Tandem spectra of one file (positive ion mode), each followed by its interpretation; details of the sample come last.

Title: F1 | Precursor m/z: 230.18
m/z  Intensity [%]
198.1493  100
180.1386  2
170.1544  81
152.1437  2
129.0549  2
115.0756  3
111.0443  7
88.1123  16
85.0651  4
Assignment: Formula: undetermined. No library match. Observed at 426 s.

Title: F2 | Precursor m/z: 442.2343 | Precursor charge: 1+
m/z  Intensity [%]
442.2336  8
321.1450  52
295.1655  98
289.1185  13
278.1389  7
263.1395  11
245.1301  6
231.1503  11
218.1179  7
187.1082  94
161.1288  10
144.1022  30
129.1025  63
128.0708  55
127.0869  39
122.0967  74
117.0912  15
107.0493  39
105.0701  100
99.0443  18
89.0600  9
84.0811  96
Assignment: Fragments with one fitting formula: 161.1288 C7H17N2O2+, 144.1022 C7H14NO2+, 129.1025 C6H13N2O+, 128.0708 C6H10NO2+, 127.0869 C6H11N2O+, 122.0967 C8H12N+, 117.0912 C6H13O2+, 107.0493 C7H7O+, 105.0701 C8H9+, 99.0443 C5H7O2+, 89.0600 C4H9O2+, 84.0811 C5H10N+. Often a marker: 84.0811 (lysine or pipecolate immonium); isomers are possible. Formula: undetermined. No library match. Observed at 427 s.

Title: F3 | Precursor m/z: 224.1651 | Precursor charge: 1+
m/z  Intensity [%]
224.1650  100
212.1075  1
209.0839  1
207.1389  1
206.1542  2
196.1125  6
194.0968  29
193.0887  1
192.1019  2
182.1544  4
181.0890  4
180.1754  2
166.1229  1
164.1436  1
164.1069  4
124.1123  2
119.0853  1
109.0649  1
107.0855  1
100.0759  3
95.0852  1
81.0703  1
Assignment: Fragments with one fitting formula: 124.1123 C8H14N+, 100.0759 C5H10NO+. Formula: undetermined. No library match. Observed at 428 s.

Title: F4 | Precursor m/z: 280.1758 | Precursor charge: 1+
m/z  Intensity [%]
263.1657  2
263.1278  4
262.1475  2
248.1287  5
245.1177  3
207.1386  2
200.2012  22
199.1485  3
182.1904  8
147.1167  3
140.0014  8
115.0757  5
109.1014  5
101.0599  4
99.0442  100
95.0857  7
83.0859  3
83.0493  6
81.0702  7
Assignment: Formula: undetermined. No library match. Observed at 429 s.

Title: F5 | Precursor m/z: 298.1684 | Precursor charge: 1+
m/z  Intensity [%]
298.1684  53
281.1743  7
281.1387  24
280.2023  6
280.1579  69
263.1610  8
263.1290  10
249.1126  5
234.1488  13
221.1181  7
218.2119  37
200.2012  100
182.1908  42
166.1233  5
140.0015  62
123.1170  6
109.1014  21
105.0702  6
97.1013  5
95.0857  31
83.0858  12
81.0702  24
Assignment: Fragments with one fitting formula: 123.1170 C9H15+, 109.1014 C8H13+, 105.0702 C8H9+, 97.1013 C7H13+, 95.0857 C7H11+, 83.0858 C6H11+, 81.0702 C6H9+. Formula: undetermined. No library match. Observed at 433 s.

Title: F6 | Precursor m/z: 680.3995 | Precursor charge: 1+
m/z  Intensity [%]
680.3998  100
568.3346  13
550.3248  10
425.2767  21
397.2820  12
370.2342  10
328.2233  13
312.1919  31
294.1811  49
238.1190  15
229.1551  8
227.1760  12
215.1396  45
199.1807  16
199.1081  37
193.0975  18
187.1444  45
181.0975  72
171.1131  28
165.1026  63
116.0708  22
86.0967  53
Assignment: Fragments with one fitting formula: 171.1131 C8H15N2O2+, 165.1026 C9H13N2O+, 116.0708 C5H10NO2+, 86.0967 C5H12N+. Often a marker: 86.0967 (leucine or isoleucine immonium); isomers are possible. Formula: undetermined. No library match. Observed at 433 s.

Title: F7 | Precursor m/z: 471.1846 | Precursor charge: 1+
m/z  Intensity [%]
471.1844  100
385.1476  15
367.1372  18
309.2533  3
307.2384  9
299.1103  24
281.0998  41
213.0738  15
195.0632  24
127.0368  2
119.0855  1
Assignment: Formula: undetermined. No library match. Observed at 433 s.

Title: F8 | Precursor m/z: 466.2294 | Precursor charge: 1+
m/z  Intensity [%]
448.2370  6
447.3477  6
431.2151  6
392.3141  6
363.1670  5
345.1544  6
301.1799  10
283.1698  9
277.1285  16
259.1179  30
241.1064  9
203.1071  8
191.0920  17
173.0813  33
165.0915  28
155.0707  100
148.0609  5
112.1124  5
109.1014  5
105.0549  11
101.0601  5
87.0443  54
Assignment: Fragments with one fitting formula: 173.0813 C8H13O4+, 155.0707 C8H11O3+, 112.1124 C7H14N+, 109.1014 C8H13+, 105.0549 C4H9O3+, 101.0601 C5H9O2+, 87.0443 C4H7O2+. Formula: undetermined. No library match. Observed at 434 s.

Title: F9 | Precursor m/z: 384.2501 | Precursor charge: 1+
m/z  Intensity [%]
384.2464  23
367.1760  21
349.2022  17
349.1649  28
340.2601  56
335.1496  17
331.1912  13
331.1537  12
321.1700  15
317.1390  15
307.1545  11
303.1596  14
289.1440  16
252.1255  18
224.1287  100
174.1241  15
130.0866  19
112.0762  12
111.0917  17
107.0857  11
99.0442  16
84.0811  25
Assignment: Fragments with one fitting formula: 174.1241 C7H16N3O2+, 130.0866 C6H12NO2+, 112.0762 C6H10NO+, 111.0917 C6H11N2+, 107.0857 C8H11+, 99.0442 C5H7O2+, 84.0811 C5H10N+. Often a marker: 84.0811 (lysine or pipecolate immonium); isomers are possible. Formula: undetermined. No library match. Observed at 435 s.

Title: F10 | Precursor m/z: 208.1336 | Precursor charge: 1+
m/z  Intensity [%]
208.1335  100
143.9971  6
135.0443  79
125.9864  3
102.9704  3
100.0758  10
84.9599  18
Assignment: Fragments with one fitting formula: 100.0758 C5H10NO+. Formula: undetermined. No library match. Observed at 438 s.

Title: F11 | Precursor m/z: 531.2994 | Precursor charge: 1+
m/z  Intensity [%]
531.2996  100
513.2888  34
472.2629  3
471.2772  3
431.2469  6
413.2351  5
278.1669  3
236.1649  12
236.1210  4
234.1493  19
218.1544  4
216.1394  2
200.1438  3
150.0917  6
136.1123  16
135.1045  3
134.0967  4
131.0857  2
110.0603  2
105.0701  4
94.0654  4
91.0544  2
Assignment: Fragments with one fitting formula: 150.0917 C9H12NO+, 136.1123 C9H14N+, 134.0967 C9H12N+, 131.0857 C10H11+, 110.0603 C6H8NO+, 105.0701 C8H9+, 94.0654 C6H8N+, 91.0544 C7H7+. Formula: undetermined. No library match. Observed at 438 s.

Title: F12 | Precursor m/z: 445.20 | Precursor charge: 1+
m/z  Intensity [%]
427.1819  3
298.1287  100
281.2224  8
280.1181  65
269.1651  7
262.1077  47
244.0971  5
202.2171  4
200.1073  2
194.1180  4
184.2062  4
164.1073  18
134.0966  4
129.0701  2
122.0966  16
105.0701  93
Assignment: Fragments with one fitting formula: 164.1073 C10H14NO+, 122.0966 C8H12N+, 105.0701 C8H9+. Formula: undetermined. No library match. Observed at 439 s.

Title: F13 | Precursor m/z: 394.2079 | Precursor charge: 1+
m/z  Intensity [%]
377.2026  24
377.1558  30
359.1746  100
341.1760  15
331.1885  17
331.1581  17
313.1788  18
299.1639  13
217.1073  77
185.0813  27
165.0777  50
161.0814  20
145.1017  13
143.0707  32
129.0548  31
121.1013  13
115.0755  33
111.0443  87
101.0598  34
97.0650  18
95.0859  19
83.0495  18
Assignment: Fragments with one fitting formula: 161.0814 C7H13O4+, 145.1017 C11H13+, 143.0707 C7H11O3+, 129.0548 C6H9O3+, 121.1013 C9H13+, 115.0755 C6H11O2+, 111.0443 C6H7O2+, 101.0598 C5H9O2+, 97.0650 C6H9O+, 95.0859 C7H11+, 83.0495 C5H7O+. Formula: undetermined. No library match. Observed at 440 s.

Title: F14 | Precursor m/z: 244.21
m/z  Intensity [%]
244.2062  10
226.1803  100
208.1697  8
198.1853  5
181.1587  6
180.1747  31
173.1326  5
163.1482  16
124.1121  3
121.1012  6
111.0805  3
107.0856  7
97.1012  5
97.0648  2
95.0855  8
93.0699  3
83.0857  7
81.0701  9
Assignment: Fragments with one fitting formula: 97.1012 C7H13+, 83.0857 C6H11+. Formula: undetermined. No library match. Observed at 441 s.

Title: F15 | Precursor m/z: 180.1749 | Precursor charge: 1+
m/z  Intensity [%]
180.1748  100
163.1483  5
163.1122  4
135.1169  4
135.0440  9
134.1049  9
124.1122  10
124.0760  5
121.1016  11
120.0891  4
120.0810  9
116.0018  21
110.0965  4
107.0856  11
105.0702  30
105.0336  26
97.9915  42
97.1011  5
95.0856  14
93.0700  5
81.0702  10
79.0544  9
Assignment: Fragments with one fitting formula: 163.1483 C12H19+, 135.1169 C10H15+, 124.1122 C8H14N+, 121.1016 C9H13+, 110.0965 C7H12N+, 107.0856 C8H11+, 97.1011 C7H13+, 95.0856 C7H11+, 93.0700 C7H9+, 81.0702 C6H9+, 79.0544 C6H7+. Formula: undetermined. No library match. Observed at 442 s.

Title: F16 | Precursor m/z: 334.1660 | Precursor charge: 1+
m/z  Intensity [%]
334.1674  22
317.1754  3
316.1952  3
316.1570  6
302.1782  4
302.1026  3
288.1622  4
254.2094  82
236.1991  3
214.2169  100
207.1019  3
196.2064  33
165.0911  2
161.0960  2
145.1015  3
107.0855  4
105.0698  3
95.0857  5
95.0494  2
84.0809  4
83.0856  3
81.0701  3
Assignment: Fragments with one fitting formula: 95.0857 C7H11+. Formula: undetermined. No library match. Observed at 443 s.

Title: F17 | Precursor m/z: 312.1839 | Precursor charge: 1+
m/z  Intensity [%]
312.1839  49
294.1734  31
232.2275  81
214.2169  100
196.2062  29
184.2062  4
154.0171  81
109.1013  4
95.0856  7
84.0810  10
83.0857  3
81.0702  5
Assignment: Fragments with one fitting formula: 95.0856 C7H11+, 84.0810 C5H10N+, 81.0702 C6H9+. Formula: undetermined. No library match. Observed at 444 s.

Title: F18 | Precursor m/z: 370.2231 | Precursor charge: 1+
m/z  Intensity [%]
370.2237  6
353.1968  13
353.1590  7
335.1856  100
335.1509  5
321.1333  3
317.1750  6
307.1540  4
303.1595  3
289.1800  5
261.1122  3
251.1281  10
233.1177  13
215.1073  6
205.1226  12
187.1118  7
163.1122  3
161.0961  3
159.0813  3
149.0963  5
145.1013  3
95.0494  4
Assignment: Fragments with one fitting formula: 149.0963 C10H13O+. Formula: undetermined. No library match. Observed at 444 s.

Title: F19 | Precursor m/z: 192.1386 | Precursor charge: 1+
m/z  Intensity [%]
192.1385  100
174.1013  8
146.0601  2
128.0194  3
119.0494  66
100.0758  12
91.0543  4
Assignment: Fragments with one fitting formula: 100.0758 C5H10NO+, 91.0543 C7H7+. Formula: undetermined. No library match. Observed at 445 s.

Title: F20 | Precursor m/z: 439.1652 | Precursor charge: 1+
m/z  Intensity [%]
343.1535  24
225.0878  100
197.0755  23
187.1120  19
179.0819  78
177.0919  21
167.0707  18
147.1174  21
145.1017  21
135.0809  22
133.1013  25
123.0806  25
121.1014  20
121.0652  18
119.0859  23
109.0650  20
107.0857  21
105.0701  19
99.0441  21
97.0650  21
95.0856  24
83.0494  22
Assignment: Fragments with one fitting formula: 147.1174 C11H15+, 145.1017 C11H13+, 135.0809 C9H11O+, 133.1013 C10H13+, 123.0806 C8H11O+, 121.1014 C9H13+, 121.0652 C8H9O+, 119.0859 C9H11+, 109.0650 C7H9O+, 107.0857 C8H11+, 105.0701 C8H9+, 99.0441 C5H7O2+, 97.0650 C6H9O+, 95.0856 C7H11+, 83.0494 C5H7O+. Formula: undetermined. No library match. Observed at 445 s.

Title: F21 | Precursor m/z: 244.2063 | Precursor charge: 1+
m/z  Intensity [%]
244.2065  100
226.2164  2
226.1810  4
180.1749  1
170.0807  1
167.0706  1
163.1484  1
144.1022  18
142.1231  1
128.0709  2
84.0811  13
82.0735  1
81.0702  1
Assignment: Fragments with one fitting formula: 84.0811 C5H10N+, 81.0702 C6H9+. Often a marker: 84.0811 (lysine or pipecolate immonium); isomers are possible. Formula: undetermined. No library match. Observed at 447 s.

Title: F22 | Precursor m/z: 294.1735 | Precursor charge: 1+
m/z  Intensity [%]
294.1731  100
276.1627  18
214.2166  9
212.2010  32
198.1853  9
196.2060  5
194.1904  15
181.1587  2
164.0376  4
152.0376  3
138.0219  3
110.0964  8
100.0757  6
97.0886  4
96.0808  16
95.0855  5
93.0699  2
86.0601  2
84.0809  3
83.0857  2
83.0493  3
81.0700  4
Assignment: Fragments with one fitting formula: 110.0964 C7H12N+, 100.0757 C5H10NO+, 96.0808 C6H10N+, 95.0855 C7H11+, 93.0699 C7H9+, 86.0601 C4H8NO+, 84.0809 C5H10N+, 83.0857 C6H11+, 83.0493 C5H7O+, 81.0700 C6H9+. Formula: undetermined. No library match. Observed at 449 s.

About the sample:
Source given for the study: environmental samples
Mass spectrometer: Q Exactive
Study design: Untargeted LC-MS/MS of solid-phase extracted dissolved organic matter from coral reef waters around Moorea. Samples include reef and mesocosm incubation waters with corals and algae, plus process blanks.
Setting: coral reef, Moorea
Extract: solid-phase extraction (PPL)
Material: reef seawater dissolved organic matter (PPL extract)
Project: Environmental Metabolomics from coral reef DOM from Moorea
